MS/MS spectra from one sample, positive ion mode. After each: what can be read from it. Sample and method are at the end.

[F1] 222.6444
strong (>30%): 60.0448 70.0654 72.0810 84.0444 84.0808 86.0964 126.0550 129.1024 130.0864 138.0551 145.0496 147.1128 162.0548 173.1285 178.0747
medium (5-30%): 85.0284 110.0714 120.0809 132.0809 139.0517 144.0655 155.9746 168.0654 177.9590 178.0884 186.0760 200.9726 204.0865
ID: No confident formula. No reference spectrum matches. Eluted at 33 s.

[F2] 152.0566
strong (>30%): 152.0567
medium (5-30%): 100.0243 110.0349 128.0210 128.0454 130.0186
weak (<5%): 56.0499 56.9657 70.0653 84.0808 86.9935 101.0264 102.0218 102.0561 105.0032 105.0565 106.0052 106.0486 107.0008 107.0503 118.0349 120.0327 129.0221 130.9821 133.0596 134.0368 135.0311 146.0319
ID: Ion formula C5H6N5O+; adduct and structure open. Eluted at 34 s.

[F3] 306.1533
strong (>30%): 111.0441 [C6H7O2+] 185.0809 [C9H13O4+] 229.0704 [C10H13O6+ (loss of C3H11NO)] 306.1537 [C13H24NO7+ precursor]
medium (5-30%): 60.0812 [C3H10N+] 70.0654 [C4H8N+] 72.0810 [C4H10N+] 74.0602 [C3H8NO+] 86.0964 [C5H12N+] 87.0998 110.0713 122.0713 144.0479 155.0338 [C7H7O4+] 156.0768 157.0129 [C6H5O5+] 157.0493 [C7H9O4+] 164.0818 173.1285 183.0290 185.0452 230.0739 247.0813 [C10H15O7+ (loss of C3H9N)]
weak (<5%): 84.0443 [C4H6NO+] 84.0808 [C5H10N+] 104.0528 139.0027 237.0871
ID: Tentative composition C13H24NO7+. A better scan would help confirm this. Confidence 0.65. Eluted at 34 s.

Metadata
Source: Mus musculus
Mass spectrometer: Q Exactive
Preparation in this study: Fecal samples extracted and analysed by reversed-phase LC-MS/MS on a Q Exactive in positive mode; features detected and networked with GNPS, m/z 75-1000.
This injection: genotype: Ldlr knockout; health: obstructive sleep apnea model; time: age 12.5 weeks; method: RPLC positive mode Q Exactive; material: feces; treatment: intermittent hypoxia and hypercapnia; medium: high-fat diet
Title: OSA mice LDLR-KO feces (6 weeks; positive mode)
